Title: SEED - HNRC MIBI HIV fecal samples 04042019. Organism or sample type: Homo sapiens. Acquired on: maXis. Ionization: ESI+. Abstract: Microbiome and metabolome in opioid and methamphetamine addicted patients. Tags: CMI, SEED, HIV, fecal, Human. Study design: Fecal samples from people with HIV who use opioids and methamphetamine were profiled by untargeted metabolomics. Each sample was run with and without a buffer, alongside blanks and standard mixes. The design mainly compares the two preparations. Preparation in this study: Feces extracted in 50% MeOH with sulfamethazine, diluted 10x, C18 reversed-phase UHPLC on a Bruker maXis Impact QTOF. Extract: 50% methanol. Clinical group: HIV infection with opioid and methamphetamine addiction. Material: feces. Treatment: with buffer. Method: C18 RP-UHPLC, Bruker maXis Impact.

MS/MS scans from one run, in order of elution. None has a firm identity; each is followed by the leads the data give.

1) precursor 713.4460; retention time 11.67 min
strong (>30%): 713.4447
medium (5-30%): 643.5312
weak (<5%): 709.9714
Best ion formula, uncertain: C36H66NaO12+. This ion alone may not settle the call.

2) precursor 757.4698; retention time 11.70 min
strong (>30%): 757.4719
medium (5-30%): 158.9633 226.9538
Best ion formula, uncertain: C38H70NaO13+. This ion alone may not settle the call.

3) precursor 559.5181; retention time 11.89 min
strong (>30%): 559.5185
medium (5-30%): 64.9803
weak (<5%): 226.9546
Reads as inorganic or metal-containing ion. A better scan would help confirm this. Confidence 0.78.

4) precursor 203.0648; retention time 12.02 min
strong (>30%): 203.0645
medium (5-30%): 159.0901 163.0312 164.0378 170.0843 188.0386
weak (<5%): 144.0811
Composition C11H11N2S+; not identified further. A better scan would help confirm this.

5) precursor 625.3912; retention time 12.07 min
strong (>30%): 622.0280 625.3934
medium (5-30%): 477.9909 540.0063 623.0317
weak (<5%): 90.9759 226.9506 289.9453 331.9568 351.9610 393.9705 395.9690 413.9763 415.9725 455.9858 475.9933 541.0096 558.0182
Best ion formula, uncertain: C32H58NaO10+. This ion alone may not settle the call. Much of the strong signal is not assigned to this ion.

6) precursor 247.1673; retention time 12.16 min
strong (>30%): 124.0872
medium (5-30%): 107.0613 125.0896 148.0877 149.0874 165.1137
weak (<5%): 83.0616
Best ion formula, uncertain: C12H19N6+. Confidence 0.74.
Peak assignments: m/z 165.1137 C8H13N4+ (C4H6N2 lost) | m/z 148.0877 C8H10N3+ (C4H9N3 lost) | m/z 124.0872 C6H10N3+ | m/z 107.0613 C6H7N2+

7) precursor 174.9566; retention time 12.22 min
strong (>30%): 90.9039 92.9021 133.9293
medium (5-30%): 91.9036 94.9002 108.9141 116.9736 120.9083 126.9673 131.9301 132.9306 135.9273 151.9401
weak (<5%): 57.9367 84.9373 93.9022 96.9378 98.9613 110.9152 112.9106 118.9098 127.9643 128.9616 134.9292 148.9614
Reads as inorganic or metal-containing ion. Confidence 0.80.

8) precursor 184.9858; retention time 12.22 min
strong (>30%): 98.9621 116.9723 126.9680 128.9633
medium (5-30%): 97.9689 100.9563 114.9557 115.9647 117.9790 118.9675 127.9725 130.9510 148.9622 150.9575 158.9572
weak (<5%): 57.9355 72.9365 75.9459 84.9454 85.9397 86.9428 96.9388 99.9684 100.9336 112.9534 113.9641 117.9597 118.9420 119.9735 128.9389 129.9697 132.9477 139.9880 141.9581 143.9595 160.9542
Reads as inorganic or metal-containing ion. Confidence 0.80.

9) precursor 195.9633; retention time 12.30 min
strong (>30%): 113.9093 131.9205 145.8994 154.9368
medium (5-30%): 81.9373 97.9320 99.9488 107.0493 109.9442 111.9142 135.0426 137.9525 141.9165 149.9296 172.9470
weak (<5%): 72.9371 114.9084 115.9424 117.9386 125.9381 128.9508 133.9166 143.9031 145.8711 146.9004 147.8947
Reads as inorganic or metal-containing ion. Confidence 0.80.

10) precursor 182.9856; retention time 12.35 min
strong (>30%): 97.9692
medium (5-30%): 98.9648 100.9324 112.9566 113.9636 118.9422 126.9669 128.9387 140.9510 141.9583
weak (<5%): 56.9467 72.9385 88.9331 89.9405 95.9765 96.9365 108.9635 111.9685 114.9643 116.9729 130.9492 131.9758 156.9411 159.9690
Reads as inorganic or metal-containing ion. Confidence 0.80.
